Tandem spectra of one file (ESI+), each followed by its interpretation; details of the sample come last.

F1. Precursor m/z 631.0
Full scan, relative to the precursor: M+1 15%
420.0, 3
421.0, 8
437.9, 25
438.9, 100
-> Likely inorganic or metal-containing ion. Estimated probability 0.65. Eluted at 10.5 min. Energy setting: 35.

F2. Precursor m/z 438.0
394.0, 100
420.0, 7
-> Likely inorganic or metal-containing ion. This scan alone may not settle the call. Estimated probability 0.78. Eluted at 10.4 min. Energy setting: 35.

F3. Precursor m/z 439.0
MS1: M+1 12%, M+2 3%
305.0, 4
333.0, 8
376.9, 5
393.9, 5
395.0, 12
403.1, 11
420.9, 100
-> Likely inorganic or metal-containing ion. This scan alone may not settle the call. Estimated probability 0.78. Eluted at 10.4 min. Energy setting: 35.

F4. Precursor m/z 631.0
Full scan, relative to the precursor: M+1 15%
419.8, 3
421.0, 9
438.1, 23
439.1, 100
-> Likely inorganic or metal-containing ion. This scan alone may not settle the call. Estimated probability 0.78. Eluted at 10.4 min. Energy setting: 35.

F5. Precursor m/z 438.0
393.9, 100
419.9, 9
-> Likely inorganic or metal-containing ion. This scan alone may not settle the call. Estimated probability 0.78. Eluted at 10.5 min. Energy setting: 35.

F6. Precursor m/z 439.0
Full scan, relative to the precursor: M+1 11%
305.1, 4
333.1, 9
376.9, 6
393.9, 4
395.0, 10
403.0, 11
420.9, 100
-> Likely inorganic or metal-containing ion. This scan alone may not settle the call. Estimated probability 0.78. Eluted at 10.5 min. Energy setting: 35.

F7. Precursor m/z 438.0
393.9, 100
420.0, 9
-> Likely inorganic or metal-containing ion. Estimated probability 0.65. Eluted at 10.5 min. Energy setting: 35.

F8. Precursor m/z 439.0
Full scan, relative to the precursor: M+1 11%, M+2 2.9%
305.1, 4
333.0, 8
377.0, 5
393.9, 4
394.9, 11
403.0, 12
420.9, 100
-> Likely inorganic or metal-containing ion. Estimated probability 0.80. Eluted at 10.5 min. Energy setting: 35.

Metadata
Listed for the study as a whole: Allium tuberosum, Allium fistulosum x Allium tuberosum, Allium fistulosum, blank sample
MS platform: LTQ-FT (Thermo Fisher Scientific)
Run details: tissue: leaf; organism: Allium fistulosum x Allium tuberosum; cultivar: Nakamidori
Dataset: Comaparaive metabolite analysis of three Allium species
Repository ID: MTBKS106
